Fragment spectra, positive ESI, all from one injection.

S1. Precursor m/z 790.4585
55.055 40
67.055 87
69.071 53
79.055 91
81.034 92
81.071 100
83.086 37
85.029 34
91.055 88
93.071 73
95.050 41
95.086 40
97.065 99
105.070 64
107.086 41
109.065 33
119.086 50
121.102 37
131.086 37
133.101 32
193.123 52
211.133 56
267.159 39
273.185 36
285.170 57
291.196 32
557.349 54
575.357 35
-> Fragments with one fitting formula: 133.101 C10H13+, 131.086 C10H11+, 121.102 C9H13+, 119.086 C9H11+, 109.065 C7H9O+, 107.086 C8H11+, 105.070 C8H9+, 97.065 C6H9O+, 95.086 C7H11+, 95.050 C6H7O+, 93.071 C7H9+, 91.055 C7H7+, 85.029 C4H5O2+, 83.086 C6H11+, 81.071 C6H9+. Often a marker: 91.055 (benzyl or tropylium); isomers are possible. Collision energy 27.5.

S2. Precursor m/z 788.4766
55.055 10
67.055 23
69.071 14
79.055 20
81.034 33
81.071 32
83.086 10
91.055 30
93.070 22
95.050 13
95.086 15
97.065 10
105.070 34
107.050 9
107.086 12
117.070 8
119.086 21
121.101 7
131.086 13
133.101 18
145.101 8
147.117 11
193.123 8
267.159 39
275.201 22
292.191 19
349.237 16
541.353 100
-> Fragments with one fitting formula: 147.117 C11H15+, 145.101 C11H13+, 133.101 C10H13+, 131.086 C10H11+, 121.101 C9H13+, 119.086 C9H11+, 117.070 C9H9+, 107.086 C8H11+, 107.050 C7H7O+, 105.070 C8H9+, 97.065 C6H9O+, 95.086 C7H11+, 95.050 C6H7O+, 93.070 C7H9+, 91.055 C7H7+, 83.086 C6H11+, 81.071 C6H9+, 81.034 C5H5O+, 79.055 C6H7+. Often a marker: 91.055 (benzyl or tropylium); isomers are possible. Collision energy 27.5.

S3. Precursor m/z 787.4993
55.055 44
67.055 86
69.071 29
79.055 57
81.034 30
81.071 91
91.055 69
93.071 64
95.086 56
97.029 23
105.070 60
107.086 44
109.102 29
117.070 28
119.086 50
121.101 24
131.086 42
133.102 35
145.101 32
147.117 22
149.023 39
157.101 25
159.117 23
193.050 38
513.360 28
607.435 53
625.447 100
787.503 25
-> Mass differences fit C6H10O5 to 625.447. Fragments with one fitting formula: 159.117 C12H15+, 147.117 C11H15+, 145.101 C11H13+, 133.102 C10H13+, 131.086 C10H11+, 121.101 C9H13+, 119.086 C9H11+, 117.070 C9H9+, 109.102 C8H13+, 107.086 C8H11+, 105.070 C8H9+, 97.029 C5H5O2+, 95.086 C7H11+, 93.071 C7H9+, 91.055 C7H7+, 81.071 C6H9+. Often a marker: 91.055 (benzyl or tropylium); isomers are possible. Collision energy 27.5.

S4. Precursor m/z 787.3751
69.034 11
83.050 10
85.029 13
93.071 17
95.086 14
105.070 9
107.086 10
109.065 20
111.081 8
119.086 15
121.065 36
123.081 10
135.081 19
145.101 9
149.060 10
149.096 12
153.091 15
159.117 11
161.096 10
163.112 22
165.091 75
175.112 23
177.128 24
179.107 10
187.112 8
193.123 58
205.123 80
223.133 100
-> Ion formula probably C38H59O17+. (p = 0.59). Collision energy 27.5.
Fragment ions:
- m/z 69.034 C4H5O+
- m/z 83.050 C5H7O+
- m/z 85.029 C4H5O2+
- m/z 93.071 C7H9+
- m/z 95.086 C7H11+
- m/z 105.070 C8H9+
- m/z 107.086 C8H11+
- m/z 109.065 C7H9O+
- m/z 111.081 C7H11O+
- m/z 119.086 C9H11+
- m/z 121.065 C8H9O+
- m/z 123.081 C8H11O+
- m/z 135.081 C9H11O+
- m/z 145.101 C11H13+
- m/z 149.060 C9H9O2+
- m/z 149.096 C10H13O+
- m/z 153.091 C9H13O2+
- m/z 159.117 C12H15+
- m/z 161.096 C11H13O+
- m/z 163.112 C11H15O+
- m/z 165.091 C10H13O2+
- m/z 175.112 C12H15O+
- m/z 177.128 C12H17O+
- m/z 179.107 C11H15O2+
- m/z 187.112 C13H15O+
- m/z 193.123 C12H17O2+
- m/z 205.123 C13H17O2+
- m/z 223.133 C13H19O3+

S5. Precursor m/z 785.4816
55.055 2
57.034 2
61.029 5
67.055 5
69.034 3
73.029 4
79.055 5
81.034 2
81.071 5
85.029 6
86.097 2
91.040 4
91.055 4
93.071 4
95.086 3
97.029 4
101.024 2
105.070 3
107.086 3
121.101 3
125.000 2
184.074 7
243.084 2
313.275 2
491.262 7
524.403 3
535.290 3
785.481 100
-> Fragments with one fitting formula: 121.101 C9H13+, 107.086 C8H11+, 105.070 C8H9+, 101.024 C4H5O3+, 97.029 C5H5O2+, 95.086 C7H11+, 93.071 C7H9+, 91.055 C7H7+, 91.040 C3H7O3+, 86.097 C5H12N+, 85.029 C4H5O2+, 81.071 C6H9+, 79.055 C6H7+. Often a marker: 91.055 (benzyl or tropylium); isomers are possible. Collision energy 27.5.

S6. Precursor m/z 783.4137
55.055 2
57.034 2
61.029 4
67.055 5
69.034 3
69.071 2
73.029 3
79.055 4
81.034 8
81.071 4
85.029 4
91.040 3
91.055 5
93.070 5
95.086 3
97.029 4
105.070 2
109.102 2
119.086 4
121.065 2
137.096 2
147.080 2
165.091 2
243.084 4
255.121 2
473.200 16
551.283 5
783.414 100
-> Fragments with one fitting formula: 147.080 C10H11O+, 137.096 C9H13O+, 121.065 C8H9O+, 119.086 C9H11+, 109.102 C8H13+, 105.070 C8H9+, 97.029 C5H5O2+, 95.086 C7H11+, 93.070 C7H9+, 91.055 C7H7+, 91.040 C3H7O3+, 81.071 C6H9+, 81.034 C5H5O+, 79.055 C6H7+. Often a marker: 91.055 (benzyl or tropylium); isomers are possible. Collision energy 27.5.

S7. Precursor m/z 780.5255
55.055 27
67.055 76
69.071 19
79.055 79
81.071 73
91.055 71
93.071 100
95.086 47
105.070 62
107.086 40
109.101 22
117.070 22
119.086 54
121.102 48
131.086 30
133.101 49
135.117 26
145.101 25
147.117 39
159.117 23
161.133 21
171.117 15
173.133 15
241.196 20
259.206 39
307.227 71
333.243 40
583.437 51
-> Fragments with one fitting formula: 173.133 C13H17+, 171.117 C13H15+, 161.133 C12H17+, 159.117 C12H15+, 147.117 C11H15+, 145.101 C11H13+, 135.117 C10H15+, 133.101 C10H13+, 131.086 C10H11+, 121.102 C9H13+, 119.086 C9H11+, 117.070 C9H9+, 109.101 C8H13+, 107.086 C8H11+, 105.070 C8H9+, 95.086 C7H11+, 93.071 C7H9+, 91.055 C7H7+, 81.071 C6H9+, 79.055 C6H7+. Often a marker: 91.055 (benzyl or tropylium); isomers are possible. Collision energy 27.5.

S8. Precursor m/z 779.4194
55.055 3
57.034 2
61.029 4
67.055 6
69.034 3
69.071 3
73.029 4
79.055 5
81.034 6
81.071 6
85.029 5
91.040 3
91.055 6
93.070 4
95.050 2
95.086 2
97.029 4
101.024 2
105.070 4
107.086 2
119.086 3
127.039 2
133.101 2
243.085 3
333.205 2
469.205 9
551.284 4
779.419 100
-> Fragments with one fitting formula: 133.101 C10H13+, 127.039 C6H7O3+, 119.086 C9H11+, 107.086 C8H11+, 105.070 C8H9+, 101.024 C4H5O3+, 97.029 C5H5O2+, 95.086 C7H11+, 95.050 C6H7O+, 93.070 C7H9+, 91.055 C7H7+, 91.040 C3H7O3+, 85.029 C4H5O2+, 81.071 C6H9+, 81.034 C5H5O+. Often a marker: 91.055 (benzyl or tropylium); isomers are possible. Collision energy 27.5.

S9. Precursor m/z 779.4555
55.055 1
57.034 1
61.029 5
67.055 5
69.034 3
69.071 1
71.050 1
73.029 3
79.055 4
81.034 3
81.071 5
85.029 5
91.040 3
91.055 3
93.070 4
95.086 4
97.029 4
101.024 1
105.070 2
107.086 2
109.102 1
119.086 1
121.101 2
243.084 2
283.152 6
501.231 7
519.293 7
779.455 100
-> Likely formula C40H68O13 ([M+Na]+, ion C40H68NaO13+). (p = 0.81). Collision energy 27.5.
Fragment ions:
- m/z 55.055 C4H7+
- m/z 57.034 C3H5O+
- m/z 61.029 C2H5O2+
- m/z 67.055 C5H7+
- m/z 69.034 C4H5O+
- m/z 69.071 C5H9+
- m/z 71.050 C4H7O+
- m/z 73.029 C3H5O2+
- m/z 79.055 C6H7+
- m/z 81.034 C5H5O+
- m/z 81.071 C6H9+
- m/z 85.029 C4H5O2+
- m/z 91.040 C3H7O3+
- m/z 91.055 C7H7+
- m/z 93.070 C7H9+
- m/z 95.086 C7H11+
- m/z 97.029 C5H5O2+
- m/z 101.024 C4H5O3+
- m/z 105.070 C8H9+
- m/z 107.086 C8H11+
- m/z 109.102 C8H13+
- m/z 119.086 C9H11+
- m/z 121.101 C9H13+
- m/z 243.084 C9H16NaO6+
- m/z 283.152 C13H24NaO5+
- m/z 501.231 C22H38NaO11+
- m/z 519.293 C27H44NaO8+
- m/z 779.455 precursor

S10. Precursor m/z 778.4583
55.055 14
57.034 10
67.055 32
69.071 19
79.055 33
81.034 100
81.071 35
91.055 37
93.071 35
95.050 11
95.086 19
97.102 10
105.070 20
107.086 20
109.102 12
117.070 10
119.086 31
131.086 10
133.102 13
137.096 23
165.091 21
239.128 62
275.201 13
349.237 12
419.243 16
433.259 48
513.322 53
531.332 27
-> Fragments with one fitting formula: 137.096 C9H13O+, 133.102 C10H13+, 131.086 C10H11+, 119.086 C9H11+, 117.070 C9H9+, 109.102 C8H13+, 107.086 C8H11+, 105.070 C8H9+, 97.102 C7H13+, 95.086 C7H11+, 95.050 C6H7O+, 93.071 C7H9+, 91.055 C7H7+, 81.071 C6H9+, 81.034 C5H5O+, 79.055 C6H7+. Often a marker: 91.055 (benzyl or tropylium); isomers are possible. Collision energy 27.5.

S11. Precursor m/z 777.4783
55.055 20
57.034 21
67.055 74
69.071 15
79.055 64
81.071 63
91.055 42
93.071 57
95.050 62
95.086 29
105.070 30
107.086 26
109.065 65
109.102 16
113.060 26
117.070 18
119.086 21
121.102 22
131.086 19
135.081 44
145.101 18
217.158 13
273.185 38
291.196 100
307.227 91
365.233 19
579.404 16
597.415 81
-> Ion formula probably C43H69O12+. (p = 0.81). Collision energy 27.5.
Fragment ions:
- m/z 55.055 C4H7+
- m/z 57.034 C3H5O+
- m/z 67.055 C5H7+
- m/z 69.071 C5H9+
- m/z 79.055 C6H7+
- m/z 81.071 C6H9+
- m/z 91.055 C7H7+
- m/z 93.071 C7H9+
- m/z 95.050 C6H7O+
- m/z 95.086 C7H11+
- m/z 105.070 C8H9+
- m/z 107.086 C8H11+
- m/z 109.065 C7H9O+
- m/z 109.102 C8H13+
- m/z 113.060 C6H9O2+
- m/z 117.070 C9H9+
- m/z 119.086 C9H11+
- m/z 121.102 C9H13+
- m/z 131.086 C10H11+
- m/z 135.081 C9H11O+
- m/z 145.101 C11H13+
- m/z 273.185 C18H25O2+
- m/z 291.196 C18H27O3+
- m/z 307.227 C19H31O3+
- m/z 365.233 C21H33O5+
- m/z 579.404 C37H55O5+ (C6H14O7 lost)
- m/z 597.415 C37H57O6+ (C6H12O6 lost)

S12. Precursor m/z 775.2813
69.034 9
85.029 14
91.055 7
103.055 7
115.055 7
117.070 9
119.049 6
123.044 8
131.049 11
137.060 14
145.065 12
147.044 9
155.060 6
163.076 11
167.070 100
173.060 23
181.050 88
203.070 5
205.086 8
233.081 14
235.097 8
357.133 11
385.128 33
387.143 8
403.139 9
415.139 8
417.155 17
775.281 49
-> Likely formula C38H46O17 ([M+H]+, ion C38H47O17+). Class: Lignan glycosides. (p = 0.80). Collision energy 27.5.
Fragment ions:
- m/z 69.034 C4H5O+
- m/z 85.029 C4H5O2+
- m/z 91.055 C7H7+
- m/z 103.055 C8H7+
- m/z 115.055 C9H7+
- m/z 117.070 C9H9+
- m/z 119.049 C8H7O+
- m/z 123.044 C7H7O2+
- m/z 131.049 C9H7O+
- m/z 137.060 C8H9O2+
- m/z 145.065 C10H9O+
- m/z 147.044 C9H7O2+
- m/z 163.076 C10H11O2+
- m/z 167.070 C9H11O3+
- m/z 173.060 C11H9O2+
- m/z 181.050 C9H9O4+
- m/z 203.070 C12H11O3+
- m/z 205.086 C12H13O3+
- m/z 233.081 C13H13O4+
- m/z 235.097 C13H15O4+
- m/z 357.133 C20H21O6+
- m/z 385.128 C21H21O7+
- m/z 403.139 C21H23O8+
- m/z 415.139 C22H23O8+
- m/z 417.155 C22H25O8+
- m/z 775.281 precursor

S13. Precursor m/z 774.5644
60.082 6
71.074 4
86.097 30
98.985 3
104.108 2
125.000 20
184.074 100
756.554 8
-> Likely formula C42H80NO9P ([M+H]+, ion C42H81NO9P+). (p = 0.87). Collision energy 27.5.
Fragment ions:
- m/z 60.082 C3H10N+
- m/z 86.097 C5H12N+
- m/z 125.000 C2H6O4P+
- m/z 184.074 C5H15NO4P+
- m/z 756.554 C42H79NO8P+ (H2O lost)

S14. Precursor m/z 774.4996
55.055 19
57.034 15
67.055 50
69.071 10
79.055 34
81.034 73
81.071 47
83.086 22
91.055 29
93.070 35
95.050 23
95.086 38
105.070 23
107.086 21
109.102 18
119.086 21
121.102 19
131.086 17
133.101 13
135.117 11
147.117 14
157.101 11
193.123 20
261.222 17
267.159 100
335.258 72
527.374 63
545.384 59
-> Fragments with one fitting formula: 157.101 C12H13+, 147.117 C11H15+, 135.117 C10H15+, 133.101 C10H13+, 131.086 C10H11+, 121.102 C9H13+, 119.086 C9H11+, 109.102 C8H13+, 107.086 C8H11+, 105.070 C8H9+, 95.086 C7H11+, 95.050 C6H7O+, 93.070 C7H9+, 91.055 C7H7+, 83.086 C6H11+, 81.071 C6H9+, 81.034 C5H5O+, 79.055 C6H7+. Often a marker: 91.055 (benzyl or tropylium); isomers are possible. Collision energy 27.5.

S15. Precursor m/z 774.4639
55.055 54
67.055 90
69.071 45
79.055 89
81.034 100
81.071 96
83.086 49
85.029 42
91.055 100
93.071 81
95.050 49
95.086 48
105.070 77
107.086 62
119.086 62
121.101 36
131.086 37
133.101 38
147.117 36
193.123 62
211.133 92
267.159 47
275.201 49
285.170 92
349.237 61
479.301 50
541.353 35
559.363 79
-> Likely formula C39H64O14 ([M+NH4]+, ion C39H68NO14+). (p = 0.81). Collision energy 27.5.
Fragment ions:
- m/z 55.055 C4H7+
- m/z 67.055 C5H7+
- m/z 69.071 C5H9+
- m/z 79.055 C6H7+
- m/z 81.034 C5H5O+
- m/z 81.071 C6H9+
- m/z 83.086 C6H11+
- m/z 85.029 C4H5O2+
- m/z 91.055 C7H7+
- m/z 93.071 C7H9+
- m/z 95.050 C6H7O+
- m/z 95.086 C7H11+
- m/z 105.070 C8H9+
- m/z 107.086 C8H11+
- m/z 119.086 C9H11+
- m/z 121.101 C9H13+
- m/z 131.086 C10H11+
- m/z 133.101 C10H13+
- m/z 147.117 C11H15+
- m/z 193.123 C12H17O2+
- m/z 211.133 C12H19O3+
- m/z 267.159 C15H23O4+
- m/z 275.201 C18H27O2+
- m/z 285.170 C15H25O5+
- m/z 349.237 C21H33O4+
- m/z 479.301 C27H43O7+

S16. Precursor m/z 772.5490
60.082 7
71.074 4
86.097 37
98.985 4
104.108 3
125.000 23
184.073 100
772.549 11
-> Likely the lipid PC 34:3;O (C42H78NO9P, [M+H]+). (p = 0.87). Collision energy 27.5.
Fragment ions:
- m/z 60.082 C3H10N+
- m/z 86.097 C5H12N+
- m/z 125.000 C2H6O4P+
- m/z 184.073 C5H15NO4P+
- m/z 772.549 precursor

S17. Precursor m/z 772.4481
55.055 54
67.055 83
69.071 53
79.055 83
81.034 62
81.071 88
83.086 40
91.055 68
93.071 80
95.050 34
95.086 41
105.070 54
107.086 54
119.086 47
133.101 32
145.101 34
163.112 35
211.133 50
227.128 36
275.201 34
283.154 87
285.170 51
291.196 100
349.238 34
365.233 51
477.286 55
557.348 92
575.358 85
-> Likely formula C39H62O14 ([M+NH4]+, ion C39H66NO14+). (p = 0.81). Collision energy 27.5.
Fragment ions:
- m/z 55.055 C4H7+
- m/z 67.055 C5H7+
- m/z 69.071 C5H9+
- m/z 79.055 C6H7+
- m/z 81.034 C5H5O+
- m/z 81.071 C6H9+
- m/z 83.086 C6H11+
- m/z 91.055 C7H7+
- m/z 93.071 C7H9+
- m/z 95.050 C6H7O+
- m/z 95.086 C7H11+
- m/z 105.070 C8H9+
- m/z 107.086 C8H11+
- m/z 119.086 C9H11+
- m/z 133.101 C10H13+
- m/z 145.101 C11H13+
- m/z 163.112 C11H15O+
- m/z 211.133 C12H19O3+
- m/z 227.128 C12H19O4+
- m/z 275.201 C18H27O2+
- m/z 283.154 C15H23O5+
- m/z 285.170 C15H25O5+
- m/z 291.196 C18H27O3+
- m/z 349.238 C21H33O4+
- m/z 365.233 C21H33O5+
- m/z 477.286 C27H41O7+
- m/z 575.358 C33H51O8+ (C6H15NO6 lost)

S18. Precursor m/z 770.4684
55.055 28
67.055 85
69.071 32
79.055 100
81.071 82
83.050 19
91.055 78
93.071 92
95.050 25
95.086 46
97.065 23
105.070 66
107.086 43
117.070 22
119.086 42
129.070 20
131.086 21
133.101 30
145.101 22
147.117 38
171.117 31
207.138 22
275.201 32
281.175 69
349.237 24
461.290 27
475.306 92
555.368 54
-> Fragments with one fitting formula: 171.117 C13H15+, 147.117 C11H15+, 145.101 C11H13+, 133.101 C10H13+, 131.086 C10H11+, 129.070 C10H9+, 119.086 C9H11+, 117.070 C9H9+, 107.086 C8H11+, 105.070 C8H9+, 97.065 C6H9O+, 95.086 C7H11+, 95.050 C6H7O+, 93.071 C7H9+, 91.055 C7H7+, 83.050 C5H7O+, 81.071 C6H9+, 79.055 C6H7+. Often a marker: 91.055 (benzyl or tropylium); isomers are possible. Collision energy 27.5.

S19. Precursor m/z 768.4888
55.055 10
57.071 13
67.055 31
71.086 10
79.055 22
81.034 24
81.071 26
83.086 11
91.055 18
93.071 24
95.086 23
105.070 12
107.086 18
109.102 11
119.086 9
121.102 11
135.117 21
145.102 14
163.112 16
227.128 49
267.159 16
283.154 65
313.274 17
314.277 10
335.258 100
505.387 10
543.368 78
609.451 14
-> Fragments with one fitting formula: 163.112 C11H15O+, 145.102 C11H13+, 135.117 C10H15+, 121.102 C9H13+, 119.086 C9H11+, 109.102 C8H13+, 107.086 C8H11+, 105.070 C8H9+, 95.086 C7H11+, 93.071 C7H9+, 91.055 C7H7+, 83.086 C6H11+, 81.071 C6H9+, 79.055 C6H7+, 71.086 C5H11+. Often a marker: 91.055 (benzyl or tropylium); isomers are possible. Collision energy 27.5.

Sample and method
Organism listed for the study: Solanum nigrum
MS platform: Q Exactive
Title: Reference metabolome of Solanum nigrum, several tissues, redundant spectra removed
